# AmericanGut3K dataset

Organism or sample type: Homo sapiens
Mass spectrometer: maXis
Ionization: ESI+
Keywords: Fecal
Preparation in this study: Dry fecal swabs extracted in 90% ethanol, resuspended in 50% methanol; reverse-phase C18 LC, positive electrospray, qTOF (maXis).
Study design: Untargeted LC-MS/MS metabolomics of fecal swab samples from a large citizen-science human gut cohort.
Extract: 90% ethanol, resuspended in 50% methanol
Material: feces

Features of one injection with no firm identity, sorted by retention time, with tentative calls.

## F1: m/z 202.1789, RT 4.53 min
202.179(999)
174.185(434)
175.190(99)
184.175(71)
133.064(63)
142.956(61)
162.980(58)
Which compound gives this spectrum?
Ion formula probably C11H24NO2+. Estimated probability 0.80.
Fragment ions: 174.185 C10H24NO+ (CO lost) | 202.179 C11H24NO2+ (precursor)

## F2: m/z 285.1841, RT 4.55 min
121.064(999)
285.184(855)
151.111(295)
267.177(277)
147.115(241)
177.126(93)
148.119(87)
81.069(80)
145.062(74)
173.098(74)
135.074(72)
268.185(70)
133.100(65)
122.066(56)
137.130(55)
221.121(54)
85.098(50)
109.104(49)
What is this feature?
[M+H]+ of C19H24O2; best candidate, uncertain: Androsta-1,4-Dien-3,17-Dione, CC12C=CC(=O)C=C1CCC1C2CCC2(C)C(=O)CCC12. Estimated probability 0.57.
Fragment ions: 81.069 C6H9+ | 121.064 C8H9O+ | 133.100 C10H13+ | 151.111 C10H15O+ | 177.126 C12H17O+ | 285.184 C19H25O2+ (precursor)
Ranked candidates: Androsta-1,4-Dien-3,17-Dione, CC12C=CC(=O)C=C1CCC1C2CCC2(C)C(=O)CCC12 as [M+H]+: 0.57 | CC12C=CC(=O)C=C1CCC1C2CCC2(C)C(O)CCC12O as [M+H-H2O]+: 0.17 | CC12C=CC(=O)C=C1CCC1C2CCC2(C)C(O)=CCC12 as [M+H]+: 0.06 | CC12CCC3C(CCC4=CC(=O)C=CC43C)C1CC(=O)C2 as [M+H]+: 0.05 | other: 0.15

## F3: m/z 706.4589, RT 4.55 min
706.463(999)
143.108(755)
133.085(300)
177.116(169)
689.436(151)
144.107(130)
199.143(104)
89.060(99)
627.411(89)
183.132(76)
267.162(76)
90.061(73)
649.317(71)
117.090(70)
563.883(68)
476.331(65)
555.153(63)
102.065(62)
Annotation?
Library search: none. Formula: undetermined. By mass alone: 102.065 C3H8N3O+, 89.060 C4H9O2+.

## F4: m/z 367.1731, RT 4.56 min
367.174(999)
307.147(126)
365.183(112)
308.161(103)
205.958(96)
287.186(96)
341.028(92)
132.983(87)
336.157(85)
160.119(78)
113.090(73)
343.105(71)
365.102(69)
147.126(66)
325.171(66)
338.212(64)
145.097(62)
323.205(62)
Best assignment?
Ion formula probably C17H28NaO7+. A better scan would help confirm this.

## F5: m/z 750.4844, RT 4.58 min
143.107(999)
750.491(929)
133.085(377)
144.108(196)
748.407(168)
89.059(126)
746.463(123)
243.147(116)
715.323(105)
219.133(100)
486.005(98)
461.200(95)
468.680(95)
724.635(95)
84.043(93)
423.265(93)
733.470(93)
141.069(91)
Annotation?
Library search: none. Formula: undetermined. By mass alone: 143.107 C8H15O2+, 141.069 C11H9+, 89.059 C4H9O2+.

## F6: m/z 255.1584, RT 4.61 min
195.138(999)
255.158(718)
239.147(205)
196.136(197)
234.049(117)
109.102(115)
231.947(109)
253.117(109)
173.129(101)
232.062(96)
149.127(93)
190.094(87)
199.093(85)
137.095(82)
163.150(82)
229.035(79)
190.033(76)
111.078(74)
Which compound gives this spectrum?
Ion formula probably C14H23O4+. Estimated probability 0.80.
Fragment ions: 109.102 C8H13+ | 137.095 C9H13O+ | 195.138 C12H19O2+ (C2H4O2 lost) | 255.158 C14H23O4+ (precursor)

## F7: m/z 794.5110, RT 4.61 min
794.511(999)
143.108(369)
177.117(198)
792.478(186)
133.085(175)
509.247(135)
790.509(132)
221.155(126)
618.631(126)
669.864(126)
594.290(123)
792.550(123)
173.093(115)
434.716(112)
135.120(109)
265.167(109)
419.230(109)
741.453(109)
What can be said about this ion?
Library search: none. Formula: undetermined.

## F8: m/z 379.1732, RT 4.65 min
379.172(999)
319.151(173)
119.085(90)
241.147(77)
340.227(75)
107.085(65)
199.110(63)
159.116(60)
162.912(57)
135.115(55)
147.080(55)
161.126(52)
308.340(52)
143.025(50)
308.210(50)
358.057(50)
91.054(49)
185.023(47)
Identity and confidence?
Ion formula probably C20H27O7+. A better scan would help confirm this.
